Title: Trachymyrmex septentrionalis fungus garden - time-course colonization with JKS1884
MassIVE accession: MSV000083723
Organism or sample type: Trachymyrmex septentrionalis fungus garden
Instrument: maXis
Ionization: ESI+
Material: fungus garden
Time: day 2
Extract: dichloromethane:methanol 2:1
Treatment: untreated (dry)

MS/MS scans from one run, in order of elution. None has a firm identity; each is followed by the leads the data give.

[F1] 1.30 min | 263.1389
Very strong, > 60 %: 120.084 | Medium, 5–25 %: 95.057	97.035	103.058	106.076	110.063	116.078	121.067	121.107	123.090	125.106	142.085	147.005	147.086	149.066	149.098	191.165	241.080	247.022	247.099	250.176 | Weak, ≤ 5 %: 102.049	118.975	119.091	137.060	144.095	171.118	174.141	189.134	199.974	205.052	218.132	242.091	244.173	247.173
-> Ion C14H19N2O3+, likely [M+H]+ of C14H18N2O3; structure open. Some main peaks are unassigned, so the spectrum may be mixed.

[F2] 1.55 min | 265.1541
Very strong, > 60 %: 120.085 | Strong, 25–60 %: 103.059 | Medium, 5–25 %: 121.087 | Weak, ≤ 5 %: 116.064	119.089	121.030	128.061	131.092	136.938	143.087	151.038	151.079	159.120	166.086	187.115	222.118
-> Ion C14H21N2O3+, likely [M+H]+ of C14H20N2O3; structure open. Some main peaks are unassigned, so the spectrum may be mixed.

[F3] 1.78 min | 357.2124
Very strong, > 60 %: 196.144	197.129 [C10H17N2O2+] | Strong, 25–60 %: 116.075	129.072 [C10H9+]	183.115 [C9H15N2O2+]	214.156 [C10H20N3O2+] | Medium, 5–25 %: 101.074	113.071 [C5H9N2O+]	114.082	117.077	121.073	132.108	141.070 [C11H9+]	149.100	152.109 [C9H14NO+]	155.083 [C7H11N2O2+]	157.105	157.131	169.139	177.098	179.073	182.131 [C9H16N3O+]	197.075	198.139	200.137	209.118 [C12H17O3+]	215.139 [C10H19N2O3+]	215.157	224.138	229.147	233.105	242.150 [C11H20N3O3+]	243.151 [C15H19N2O+]	245.070	265.143	312.040
-> Ion C16H29N4O5+, likely [M+H]+ of C16H28N4O5; structure open. Estimated probability 0.75.
Chance of each structure for C16H28N4O5 [M+H]+: Leu-Gln-Pro, CC(C)CC(N)C(=O)NC(CCC(N)=O)C(=O)N1CCCC1C(=O)O 14%; Gln-Leu-Pro, CC(C)CC(NC(=O)C(N)CCC(N)=O)C(=O)N1CCCC1C(=O)O 13%; Gln-Ile-Pro, CCC(C)C(NC(=O)C(N)CCC(N)=O)C(=O)N1CCCC1C(=O)O 8%; Ile-Gln-Pro, CCC(C)C(N)C(=O)NC(CCC(N)=O)C(=O)N1CCCC1C(=O)O 5%; not listed 60%

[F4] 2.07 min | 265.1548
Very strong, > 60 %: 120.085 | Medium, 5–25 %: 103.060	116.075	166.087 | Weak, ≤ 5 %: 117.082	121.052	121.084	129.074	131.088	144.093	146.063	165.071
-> Ion C14H21N2O3+, likely [M+H]+ of C14H20N2O3; structure open. Some main peaks are unassigned, so the spectrum may be mixed.

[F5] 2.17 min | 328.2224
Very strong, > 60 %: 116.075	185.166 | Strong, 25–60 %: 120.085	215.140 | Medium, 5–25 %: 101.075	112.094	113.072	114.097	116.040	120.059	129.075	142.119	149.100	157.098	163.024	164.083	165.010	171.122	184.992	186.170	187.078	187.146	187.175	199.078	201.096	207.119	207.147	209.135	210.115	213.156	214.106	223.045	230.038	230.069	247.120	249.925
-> Ion C16H30N3O4+, likely [M+H]+ of C16H29N3O4; structure open. Some main peaks are unassigned, so the spectrum may be mixed.

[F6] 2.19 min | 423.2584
Very strong, > 60 %: 213.124 [C10H17N2O3+] | Strong, 25–60 %: 183.151 [C10H19N2O+]	310.176 | Medium, 5–25 %: 98.066	116.073	120.087	123.088	126.059	132.071	136.075	143.090	163.080	167.160	195.122	197.130 [C10H17N2O2+]	211.143	214.127	215.136	222.087 [C10H12N3O3+]	235.110 [C12H15N2O3+]	257.075	295.163	335.055 | Weak, ≤ 5 %: 98.103	117.081	167.123	190.068	190.099 [C10H12N3O+]	208.100	226.130	243.031	251.094	311.197 [C16H27N2O4+]	345.071	421.164	421.192
-> Best ion formula, uncertain: C21H35N4O5+. Estimated probability 0.83.
Chance of each structure for C21H34N4O5 [M+H]+: CCC(C)C(N)C(=O)N1CCCC1C(=O)N1CCCC1C(=O)N1CCCC1C(=O)O (in silico) 4%; CC(C)CC(N)C(=O)N1CCCC1C(=O)N1CCCC1C(=O)N1CCCC1C(=O)O (in silico) 4%; CCC(C)C(NC(=O)C1CCCN1)C(=O)N1CCCC1C(=O)N1CCCC1C(=O)O (in silico) 3%; not listed 89%

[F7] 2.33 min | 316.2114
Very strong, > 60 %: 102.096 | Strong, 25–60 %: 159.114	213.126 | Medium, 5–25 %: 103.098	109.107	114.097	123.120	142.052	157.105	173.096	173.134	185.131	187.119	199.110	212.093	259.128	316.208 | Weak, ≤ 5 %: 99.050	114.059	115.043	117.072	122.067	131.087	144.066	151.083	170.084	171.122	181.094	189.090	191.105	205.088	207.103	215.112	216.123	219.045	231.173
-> Best ion formula, uncertain: C16H30NO5+. This scan alone may not settle the call. Some main peaks are unassigned, so the spectrum may be mixed.

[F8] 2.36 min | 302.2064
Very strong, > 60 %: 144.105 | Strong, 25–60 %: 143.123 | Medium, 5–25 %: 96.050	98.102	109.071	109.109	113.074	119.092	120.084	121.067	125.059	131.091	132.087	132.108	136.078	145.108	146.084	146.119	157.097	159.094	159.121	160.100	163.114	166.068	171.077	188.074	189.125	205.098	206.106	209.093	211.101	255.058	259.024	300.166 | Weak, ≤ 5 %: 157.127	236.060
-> Best ion formula, uncertain: C14H28N3O4+. This scan alone may not settle the call. Some main peaks are unassigned, so the spectrum may be mixed.

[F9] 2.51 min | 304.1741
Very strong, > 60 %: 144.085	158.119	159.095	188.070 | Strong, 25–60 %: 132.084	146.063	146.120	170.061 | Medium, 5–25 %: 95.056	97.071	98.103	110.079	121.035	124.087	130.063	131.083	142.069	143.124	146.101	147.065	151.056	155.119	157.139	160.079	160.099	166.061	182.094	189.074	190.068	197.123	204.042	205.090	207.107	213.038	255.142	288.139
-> Fragments with one fitting formula: 155.119 C8H15N2O+.

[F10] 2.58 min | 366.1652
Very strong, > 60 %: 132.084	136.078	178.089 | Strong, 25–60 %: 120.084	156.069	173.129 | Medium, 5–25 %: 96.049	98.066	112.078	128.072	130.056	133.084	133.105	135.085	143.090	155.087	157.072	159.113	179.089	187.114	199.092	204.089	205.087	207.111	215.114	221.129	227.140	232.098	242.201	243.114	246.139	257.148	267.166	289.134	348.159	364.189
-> Losses from the precursor: H2O to 348.159. Fragments with one fitting formula: 155.087 C12H11+, 128.072 C6H10NO2+.

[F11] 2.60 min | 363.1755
Very strong, > 60 %: 204.087 | Strong, 25–60 %: 116.075	120.083	136.077 [C8H10NO+]	186.078	189.087 [C7H13N2O4+] | Medium, 5–25 %: 110.075	119.088	122.063	130.051 [C5H8NO3+]	132.085	144.071	146.118 [C7H16NO2+]	151.059	153.069	156.068	157.059	157.105	173.129 [C8H17N2O2+]	176.098	178.085 [C8H10N4O+•]	185.061 [C12H9O2+]	188.095	196.058	197.134	205.085 [C8H9N6O+]	206.095	209.138	219.151 [C13H19N2O+]	221.132	231.098 [C7H13N5O4+•]	243.108 [C9H15N4O4+]	255.173	260.135 [C9H18N5O4+]	265.122 [C14H13N6+ (C2H10O4 lost)]	346.156
-> Tentatively Thyrotropin releasing hormone, NC(=O)C1CCCN1C(=O)C(Cc1cnc[nH]1)NC(=O)C1CCC(=O)N1 or a related isomer (C16H22N6O4, [M+H]+). The call may need more than this one scan. Estimated probability 0.51.
Chance of each structure for C16H22N6O4 [M+H]+: Thyrotropin releasing hormone, NC(=O)C1CCCN1C(=O)C(Cc1cnc[nH]1)NC(=O)C1CCC(=O)N1 41%; not listed 59%

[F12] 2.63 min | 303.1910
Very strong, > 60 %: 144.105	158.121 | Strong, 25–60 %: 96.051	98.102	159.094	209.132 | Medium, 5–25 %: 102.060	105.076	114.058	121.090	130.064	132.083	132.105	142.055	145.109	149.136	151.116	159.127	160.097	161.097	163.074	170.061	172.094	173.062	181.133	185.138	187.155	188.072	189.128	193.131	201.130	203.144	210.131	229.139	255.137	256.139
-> Best ion formula, uncertain: C14H27N2O5+. This scan alone may not settle the call. Some main peaks are unassigned, so the spectrum may be mixed.

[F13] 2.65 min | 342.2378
Very strong, > 60 %: 116.075	199.181 [C11H23N2O+] | Medium, 5–25 %: 97.071	117.080	119.089	129.085	130.093	137.060 [C8H9O2+]	143.090	144.092	145.105	146.110	151.040 [C8H7O3+]	155.081	157.105	159.119	161.094 [C6H13N2O3+]	161.136	164.126	171.124	175.122	183.122	189.092	199.109 [C9H15N2O3+]	200.183	203.067	203.109	214.123 [C14H16NO+]	217.127	227.181	229.158 [C14H19N3+•]	281.147	305.125	309.139	323.140	340.176
-> Ion C17H32N3O4+, likely [M+H]+ of C17H31N3O4; structure open. Estimated probability 0.87.
Chance of each structure for C17H31N3O4 [M+H]+: Ile-Ile-Pro, CCC(C)C(N)C(=O)NC(C(=O)N1CCCC1C(=O)O)C(C)CC 20%; Ile-Leu-Pro, CCC(C)C(N)C(=O)NC(CC(C)C)C(=O)N1CCCC1C(=O)O 20%; Leu-Leu-Pro, CC(C)CC(N)C(=O)NC(CC(C)C)C(=O)N1CCCC1C(=O)O 10%; Leu-Ile-Pro, CCC(C)C(NC(=O)C(N)CC(C)C)C(=O)N1CCCC1C(=O)O 9%; not listed 41%

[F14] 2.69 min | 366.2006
Very strong, > 60 %: 136.079	173.131 [C8H17N2O2+] | Medium, 5–25 %: 101.076	116.074	120.085	128.112	129.106	136.052 [C6H6N3O+]	157.112	159.096	171.115 [C8H15N2O2+]	176.112	177.060	177.125 [C7H17N2O3+]	180.100	183.114 [C9H15N2O2+]	187.118	196.096	199.111 [C12H13N3+•]	201.129 [C14H17O+]	203.145 [C14H19O+]	207.114 [C11H15N2O2+]	211.152	214.127	215.141 [C10H19N2O3+]	221.131 [C12H17N2O2+]	223.150 [C17H19+]	229.160 [C16H21O+]	248.109 [C17H14NO+]	249.122	251.145	261.149 [C16H21O3+]	267.134 [C13H19N2O4+ (C5H9NO lost)]	267.169	283.177	349.163
-> Best ion formula, uncertain: C18H28N3O5+. This scan alone may not settle the call. Estimated probability 0.82.

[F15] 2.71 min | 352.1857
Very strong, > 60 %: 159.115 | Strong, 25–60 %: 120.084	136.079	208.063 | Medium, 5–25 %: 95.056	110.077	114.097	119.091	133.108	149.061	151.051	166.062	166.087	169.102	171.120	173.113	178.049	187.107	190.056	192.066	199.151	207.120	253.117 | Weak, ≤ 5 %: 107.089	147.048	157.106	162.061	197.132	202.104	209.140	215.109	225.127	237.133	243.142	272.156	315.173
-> Best ion formula, uncertain: C17H26N3O5+. This scan alone may not settle the call. Some main peaks are unassigned, so the spectrum may be mixed.

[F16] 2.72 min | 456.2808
Very strong, > 60 %: 214.156 [C10H20N3O2+] | Strong, 25–60 %: 196.145 [C10H18N3O+]	197.129 [C10H17N2O2+]	224.140 [C11H18N3O2+] | Medium, 5–25 %: 116.073	120.082 [C8H10N+]	129.069	169.135 [C9H17N2O+]	196.062	198.136 [C8H16N5O+]	199.110 [C9H15N2O3+]	199.184	213.124 [C10H17N2O3+]	215.145 [C15H19O+]	225.127	242.150 [C11H20N3O3+]	323.200 [C17H27N2O4+]	324.196	341.213 | Weak, ≤ 5 %: 101.077	136.065	159.079	171.075	173.100	175.112	183.079	193.100	211.143	226.123	246.131	249.161	284.090	285.153
-> Tentatively Gln-Leu-Val-Pro, CC(C)CC(NC(=O)C(N)CCC(N)=O)C(=O)NC(C(=O)N1CCCC1C(=O)O)C(C)C or a related isomer (C21H37N5O6, [M+H]+). Estimated probability 0.50.
Chance of each structure for C21H37N5O6 [M+H]+: Gln-Leu-Val-Pro, CC(C)CC(NC(=O)C(N)CCC(N)=O)C(=O)NC(C(=O)N1CCCC1C(=O)O)C(C)C 23%; CCC(C)C(NC(=O)C(N)CCC(N)=O)C(=O)NC(C(=O)N1CCCC1C(=O)O)C(C)C (in silico) 6%; not listed 71%
